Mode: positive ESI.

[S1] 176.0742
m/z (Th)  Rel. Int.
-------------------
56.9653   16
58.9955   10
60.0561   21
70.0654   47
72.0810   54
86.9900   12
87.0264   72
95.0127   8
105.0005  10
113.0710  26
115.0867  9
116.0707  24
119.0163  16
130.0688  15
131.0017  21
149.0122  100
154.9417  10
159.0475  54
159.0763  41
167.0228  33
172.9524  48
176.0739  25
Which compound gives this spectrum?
C7H14NO2S+; most likely C7H13NO2S as [M+H]+. No structure assigned. (p = 0.92). Eluted at 0.7 min.
Possible structures for C7H13NO2S [M+H]+ (probability): 2-propyl-1,3-thiazolidine-4-carboxylic acid, CCCC1NC(C(=O)O)CS1, p=0.11 | 2-propan-2-yl-1,3-thiazolidine-4-carboxylic acid, CC(C)C1NC(C(=O)O)CS1, p=0.05 | other, p=0.84
Peak assignments: 58.9955 C2H3S+ | 70.0654 C4H8N+ | 72.0810 C4H10N+ | 86.9900 C3H3OS+ loss of C4H11NO | 87.0264 C4H7S+ loss of C3H7NO2 | 95.0127 C5H3O2+ loss of C2H11NS | 105.0005 C3H5O2S+ loss of C4H9N | 116.0707 C5H10NO2+ loss of C2H4S | 119.0163 C4H7O2S+ loss of C3H7N | 130.0688 C6H12NS+ loss of CH2O2 | 159.0475 C7H11O2S+ loss of NH3 | 176.0739 C7H14NO2S+ precursor

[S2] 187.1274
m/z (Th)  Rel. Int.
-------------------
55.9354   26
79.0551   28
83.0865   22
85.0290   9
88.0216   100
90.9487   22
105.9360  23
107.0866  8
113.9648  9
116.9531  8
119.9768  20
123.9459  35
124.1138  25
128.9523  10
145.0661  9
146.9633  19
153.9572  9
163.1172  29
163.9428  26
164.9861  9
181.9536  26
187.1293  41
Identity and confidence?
Best ion formula, uncertain: C9H19N2S+. This spectrum alone may not be enough to confirm it. Some main peaks are unassigned, so the spectrum may be mixed. Eluted at 3.1 min.

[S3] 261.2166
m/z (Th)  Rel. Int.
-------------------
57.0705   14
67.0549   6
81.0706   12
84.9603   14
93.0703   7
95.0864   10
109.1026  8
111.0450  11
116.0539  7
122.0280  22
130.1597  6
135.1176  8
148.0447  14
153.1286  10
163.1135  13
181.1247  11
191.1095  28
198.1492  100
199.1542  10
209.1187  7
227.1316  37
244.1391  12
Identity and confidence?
Low-mass fragments fit 130.1597 C8H20N+, 57.0705 C4H9+. Eluted at 3.1 min.

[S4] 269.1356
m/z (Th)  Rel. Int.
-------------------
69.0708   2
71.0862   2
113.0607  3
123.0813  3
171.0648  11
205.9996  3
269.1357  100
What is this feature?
Low-mass fragments fit 113.0607 C6H9O2+, 71.0862 C5H11+, 69.0708 C5H9+. Eluted at 2.7 min.

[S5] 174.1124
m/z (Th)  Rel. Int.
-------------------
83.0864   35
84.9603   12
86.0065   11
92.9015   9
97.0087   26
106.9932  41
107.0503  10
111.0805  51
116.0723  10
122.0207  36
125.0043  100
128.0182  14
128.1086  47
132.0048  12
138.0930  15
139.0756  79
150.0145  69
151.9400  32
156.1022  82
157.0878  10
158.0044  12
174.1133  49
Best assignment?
Ion formula C8H16NO3+; adduct and structure open. Eluted at 1.7 min.

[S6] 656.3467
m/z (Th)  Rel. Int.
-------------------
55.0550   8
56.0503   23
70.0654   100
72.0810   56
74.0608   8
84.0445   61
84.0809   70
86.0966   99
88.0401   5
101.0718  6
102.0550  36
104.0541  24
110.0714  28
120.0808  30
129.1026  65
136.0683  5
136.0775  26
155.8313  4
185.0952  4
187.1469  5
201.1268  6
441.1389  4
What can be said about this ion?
Low-mass fragments fit 120.0808 C8H10N+, 102.0550 C4H8NO2+, 101.0718 C4H9N2O+, 86.0966 C5H12N+, 84.0809 C5H10N+, 84.0445 C4H6NO+, 74.0608 C3H8NO+, 72.0810 C4H10N+, 70.0654 C4H8N+, 56.0503 C3H6N+, 55.0550 C4H7+. Often a marker: 120.0808 (phenylalanine immonium), 86.0966 (leucine or isoleucine immonium), 84.0809 (lysine or pipecolate immonium); isomers are possible. Eluted at 3.2 min.

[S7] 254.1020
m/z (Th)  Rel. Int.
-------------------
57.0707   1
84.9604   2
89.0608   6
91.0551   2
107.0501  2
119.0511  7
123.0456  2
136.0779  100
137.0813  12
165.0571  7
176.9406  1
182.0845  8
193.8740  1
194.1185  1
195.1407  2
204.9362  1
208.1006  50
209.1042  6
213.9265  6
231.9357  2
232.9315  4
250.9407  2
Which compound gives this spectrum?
Ion formula C12H16NO5+; adduct and structure open. This scan alone may not settle the call. Some main peaks are unassigned, so the spectrum may be mixed. Eluted at 1.7 min.

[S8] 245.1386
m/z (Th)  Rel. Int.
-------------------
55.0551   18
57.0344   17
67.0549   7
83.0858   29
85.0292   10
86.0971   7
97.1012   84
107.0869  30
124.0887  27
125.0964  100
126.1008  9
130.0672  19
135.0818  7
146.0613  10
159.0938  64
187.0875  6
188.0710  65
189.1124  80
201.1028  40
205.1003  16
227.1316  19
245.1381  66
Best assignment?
C12H21O5+; most likely C12H20O5 as [M+H]+. No structure assigned. (p = 0.76). Eluted at 2.6 min.
Peak assignments: 55.0551 C4H7+ | 57.0344 C3H5O+ | 67.0549 C5H7+ | 83.0858 C6H11+ | 85.0292 C4H5O2+ | 97.1012 C7H13+ | 125.0964 C8H13O+ | 189.1124 C9H17O4+ loss of C3H4O | 245.1381 C12H21O5+ precursor

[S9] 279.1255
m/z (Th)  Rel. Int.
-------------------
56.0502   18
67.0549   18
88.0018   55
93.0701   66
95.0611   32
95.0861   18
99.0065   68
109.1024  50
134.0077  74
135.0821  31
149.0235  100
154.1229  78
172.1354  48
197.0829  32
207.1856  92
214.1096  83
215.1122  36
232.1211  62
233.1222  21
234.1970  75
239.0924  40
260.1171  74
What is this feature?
Low-mass fragments fit 109.1024 C8H13+, 95.0861 C7H11+, 95.0611 C5H7N2+, 93.0701 C7H9+, 67.0549 C5H7+, 56.0502 C3H6N+. Eluted at 2.4 min.

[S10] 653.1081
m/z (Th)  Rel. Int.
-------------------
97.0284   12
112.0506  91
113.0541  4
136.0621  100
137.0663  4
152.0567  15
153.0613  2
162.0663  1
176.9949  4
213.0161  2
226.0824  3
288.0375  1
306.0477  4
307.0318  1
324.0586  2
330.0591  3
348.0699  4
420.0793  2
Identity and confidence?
[M+H]+ of C19H26N8O14P2; a weak lead is Nc1ccn(C2OC(COP(=O)(O)OC3C(COP(=O)(O)O)OC(n4cnc5c(N)ncnc54)C3O)C(O)C2O)c(=O)n1 or something close to it. Class: Pyrimidine nucleotides. (p = 0.53). Eluted at 0.4 min.
Possible structures for C19H26N8O14P2 [M+H]+ (probability): Nc1ccn(C2OC(COP(=O)(O)OC3C(CO)OC(n4cnc5c(N)ncnc54)C3OP(=O)(O)O)C(O)C2O)c(=O)n1, p=0.11 | Nc1ccn(C2OC(COP(=O)(O)OC3C(COP(=O)(O)O)OC(n4cnc5c(N)ncnc54)C3O)C(O)C2O)c(=O)n1, p=0.10 | Nc1ccn(C2OC(COP(=O)(O)OC3C(CO)OC(n4cnc5c(N)ncnc54)C3O)C(OP(=O)(O)O)C2O)c(=O)n1, p=0.07 | Nc1ccn(C2OC(COP(=O)(O)OC3C(O)C(COP(=O)(O)O)OC3n3cnc4c(N)ncnc43)C(O)C2O)c(=O)n1, p=0.03 | other, p=0.69
Peak assignments: 97.0284 C5H5O2+ | 112.0506 C4H6N3O+ | 136.0621 C5H6N5+ | 152.0567 C5H6N5O+

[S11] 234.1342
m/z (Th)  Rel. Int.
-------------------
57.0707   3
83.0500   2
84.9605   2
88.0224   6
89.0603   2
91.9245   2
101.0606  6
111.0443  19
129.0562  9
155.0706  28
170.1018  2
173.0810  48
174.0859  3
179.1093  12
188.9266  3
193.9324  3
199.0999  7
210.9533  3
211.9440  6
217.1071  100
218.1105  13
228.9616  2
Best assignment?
Likely Lactone G (AA-DEG), O=C1CCCCC(=O)OCCOCCO1 (C10H16O5, [M+NH4]+). (p = 0.83). Eluted at 2.4 min.
Possible structures for C10H16O5 [M+NH4]+ (probability): Lactone G (AA-DEG), O=C1CCCCC(=O)OCCOCCO1, p=0.83 | other, p=0.17
Peak assignments: 101.0606 C5H9O2+ | 111.0443 C6H7O2+ | 155.0706 C8H11O3+ loss of C2H9NO2 | 173.0810 C8H13O4+ loss of C2H7NO | 217.1071 C10H17O5+ loss of NH3

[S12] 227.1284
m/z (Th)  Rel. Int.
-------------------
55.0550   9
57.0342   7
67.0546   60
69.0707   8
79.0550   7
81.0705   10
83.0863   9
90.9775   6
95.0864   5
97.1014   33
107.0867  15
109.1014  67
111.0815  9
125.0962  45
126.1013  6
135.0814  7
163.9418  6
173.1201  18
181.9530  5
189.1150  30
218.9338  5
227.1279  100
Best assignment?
C12H19O4+; most likely C12H18O4 as [M+H]+. No structure assigned. This scan alone may not settle the call. (p = 0.72). Eluted at 2.7 min.
Possible structures for C12H18O4 [M+H]+ (probability): C#CCOC(=O)CCCCCCCC(=O)O (in silico), p=0.05 | [(2E,6E)-8-acetyloxyocta-2,6-dienyl] acetate, CC(=O)OCC=CCCC=CCOC(C)=O, p=0.03 | bis(prop-2-enyl) hexanedioate, C=CCOC(=O)CCCCC(=O)OCC=C, p=0.03 | other, p=0.89
Peak assignments: 55.0550 C4H7+ | 57.0342 C3H5O+ | 67.0546 C5H7+ | 69.0707 C5H9+ | 79.0550 C6H7+ | 81.0705 C6H9+ | 83.0863 C6H11+ | 95.0864 C7H11+ | 97.1014 C7H13+ | 107.0867 C8H11+ | 109.1014 C8H13+ | 111.0815 C7H11O+ | 125.0962 C8H13O+ | 135.0814 C9H11O+ loss of C3H8O3 | 227.1279 C12H19O4+ precursor

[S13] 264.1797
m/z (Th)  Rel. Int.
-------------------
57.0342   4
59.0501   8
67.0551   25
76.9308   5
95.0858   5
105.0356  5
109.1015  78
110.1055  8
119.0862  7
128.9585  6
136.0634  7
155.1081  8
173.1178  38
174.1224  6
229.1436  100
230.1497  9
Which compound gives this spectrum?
A weak lead: MG 9:1;O, C12H22O5, [M+NH4]+. (p = 0.70). Eluted at 2.9 min.
Peak assignments: 57.0342 C3H5O+ | 59.0501 C3H7O+ | 67.0551 C5H7+ | 95.0858 C7H11+ | 109.1015 C8H13+ | 119.0862 C9H11+ | 173.1178 C9H17O3+ loss of C3H9NO2 | 229.1436 C12H21O4+ loss of H2O + NH3

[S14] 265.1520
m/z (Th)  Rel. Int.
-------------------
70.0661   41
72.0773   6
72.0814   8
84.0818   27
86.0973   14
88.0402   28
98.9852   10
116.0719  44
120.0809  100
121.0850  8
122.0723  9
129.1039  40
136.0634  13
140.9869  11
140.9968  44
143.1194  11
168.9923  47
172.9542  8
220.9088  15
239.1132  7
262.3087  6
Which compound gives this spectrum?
Low-mass fragments fit 116.0719 C5H10NO2+, 88.0402 C3H6NO2+, 86.0973 C5H12N+, 84.0818 C5H10N+, 72.0814 C4H10N+, 70.0661 C4H8N+. Often a marker: 84.0818 (lysine or pipecolate immonium), 70.0661 (proline immonium); isomers are possible. Eluted at 1.3 min.

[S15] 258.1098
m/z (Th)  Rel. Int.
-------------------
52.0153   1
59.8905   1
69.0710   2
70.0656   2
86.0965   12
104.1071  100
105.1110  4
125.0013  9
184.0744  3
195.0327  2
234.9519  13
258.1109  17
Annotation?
Low-mass fragments fit 104.1071 C5H14NO+, 86.0965 C5H12N+. Often a marker: 104.1071 (choline); isomers are possible. Ranked ion formulas (unconfirmed): C10H21KNO4+, score 0.11. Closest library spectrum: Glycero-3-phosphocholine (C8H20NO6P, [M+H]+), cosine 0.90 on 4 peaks; too weak to name it. Eluted at 1.6 min.

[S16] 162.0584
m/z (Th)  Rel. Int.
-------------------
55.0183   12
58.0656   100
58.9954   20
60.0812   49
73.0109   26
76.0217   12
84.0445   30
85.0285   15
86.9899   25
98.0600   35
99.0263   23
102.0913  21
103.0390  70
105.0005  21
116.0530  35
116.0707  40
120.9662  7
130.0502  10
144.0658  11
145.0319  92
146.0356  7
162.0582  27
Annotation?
C6H12NO2S+; most likely C6H11NO2S as [M+H]+. No structure assigned. Class: Carboxylic acids and derivatives. (p = 0.86). Eluted at 0.5 min.
Possible structures for C6H11NO2S [M+H]+ (probability): CC1(C)NC(C(=O)O)CS1, p=0.13 | 2-ethyl-1,3-thiazolidine-4-carboxylic acid, CCC1NC(C(=O)O)CS1, p=0.12 | other, p=0.75
Peak assignments: 55.0183 C3H3O+ | 58.0656 C3H8N+ | 58.9954 C2H3S+ | 60.0812 C3H10N+ | 73.0109 C3H5S+ loss of C3H7NO2 | 76.0217 C2H6NS+ loss of C4H6O2 | 84.0445 C4H6NO+ loss of C2H6OS | 85.0285 C4H5O2+ loss of C2H7NS | 86.9899 C3H3OS+ loss of C3H9NO | 98.0600 C5H8NO+ loss of CH4OS | 99.0263 C5H7S+ loss of CH5NO2 | 102.0913 C5H12NO+ loss of COS | 105.0005 C3H5O2S+ loss of C3H7N | 116.0530 C5H10NS+ loss of CH2O2 | 116.0707 C5H10NO2+ loss of CH2S | 145.0319 C6H9O2S+ loss of NH3 | 162.0582 C6H12NO2S+ precursor

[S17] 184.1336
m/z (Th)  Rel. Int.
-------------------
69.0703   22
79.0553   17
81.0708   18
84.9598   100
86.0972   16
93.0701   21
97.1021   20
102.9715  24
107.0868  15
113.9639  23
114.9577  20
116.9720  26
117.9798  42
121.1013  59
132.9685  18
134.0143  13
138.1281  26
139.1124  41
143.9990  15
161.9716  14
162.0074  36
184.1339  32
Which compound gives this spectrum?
Ion formula C10H18NO2+; adduct and structure open. Some main peaks are unassigned, so the spectrum may be mixed. Eluted at 2.7 min.

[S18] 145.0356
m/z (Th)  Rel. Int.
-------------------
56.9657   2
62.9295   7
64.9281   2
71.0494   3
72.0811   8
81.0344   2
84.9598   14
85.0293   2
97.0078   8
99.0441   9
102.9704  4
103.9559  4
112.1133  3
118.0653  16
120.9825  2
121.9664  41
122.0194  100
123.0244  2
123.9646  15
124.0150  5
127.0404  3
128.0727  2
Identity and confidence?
Unassigned. Eluted at 2.7 min.

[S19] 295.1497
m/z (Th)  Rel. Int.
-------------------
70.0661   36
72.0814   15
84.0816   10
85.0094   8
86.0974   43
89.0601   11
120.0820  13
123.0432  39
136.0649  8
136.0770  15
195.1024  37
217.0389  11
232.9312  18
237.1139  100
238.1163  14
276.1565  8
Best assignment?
Low-mass fragments fit 136.0770 C8H10NO+, 120.0820 C8H10N+, 89.0601 C4H9O2+, 86.0974 C5H12N+, 84.0816 C5H10N+, 72.0814 C4H10N+, 70.0661 C4H8N+. Often a marker: 136.0770 (tyrosine immonium), 86.0974 (leucine or isoleucine immonium), 70.0661 (proline immonium); isomers are possible. Eluted at 2.0 min.

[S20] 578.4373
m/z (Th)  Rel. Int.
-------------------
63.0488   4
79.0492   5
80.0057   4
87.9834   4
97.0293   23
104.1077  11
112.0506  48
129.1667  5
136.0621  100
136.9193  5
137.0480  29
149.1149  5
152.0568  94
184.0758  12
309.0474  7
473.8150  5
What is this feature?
Low-mass fragments fit 104.1077 C5H14NO+, 97.0293 C5H5O2+. Eluted at 0.5 min.

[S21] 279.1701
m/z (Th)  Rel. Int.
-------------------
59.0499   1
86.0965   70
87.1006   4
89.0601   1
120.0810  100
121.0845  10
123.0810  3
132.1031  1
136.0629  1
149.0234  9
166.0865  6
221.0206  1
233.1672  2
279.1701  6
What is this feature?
[M+H]+ of C15H22N2O3; a weak lead is H-Leu-Phe-OH, CC(C)CC(N)C(=O)NC(Cc1ccccc1)C(=O)O or something close to it. (p = 0.52). Eluted at 2.3 min.
Possible structures for C15H22N2O3 [M+H]+ (probability): H-Leu-Phe-OH, CC(C)CC(N)C(=O)NC(Cc1ccccc1)C(=O)O, p=0.52 | H-Ile-Phe, CCC(C)C(N)C(=O)NC(Cc1ccccc1)C(=O)O, p=0.06 | other, p=0.42
Peak assignments: 86.0965 C5H12N+ | 120.0810 C8H10N+ | 149.0234 C8H5O3+ | 166.0865 C9H12NO2+ | 279.1701 C15H23N2O3+ precursor

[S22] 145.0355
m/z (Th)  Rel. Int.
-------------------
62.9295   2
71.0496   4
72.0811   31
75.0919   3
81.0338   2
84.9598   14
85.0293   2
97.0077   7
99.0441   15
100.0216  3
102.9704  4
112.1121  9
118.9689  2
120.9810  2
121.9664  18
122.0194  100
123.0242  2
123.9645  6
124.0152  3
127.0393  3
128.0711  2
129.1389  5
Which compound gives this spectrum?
Unknown. Eluted at 1.6 min.

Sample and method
Organism or sample type: Mus musculus
MS platform: Q-Exactive
Preparation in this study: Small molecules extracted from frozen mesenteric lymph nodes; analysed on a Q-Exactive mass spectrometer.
Time: 6 weeks
Genotype: LDLR knockout
Material: mesenteric lymph node
Latitude and longitude as deposited: 32.84 N, 117.26 W
Medium: high-fat diet
Treatment: IHH exposure in chamber
Title: Mouse Mesenteric Lymph Node Metabolites
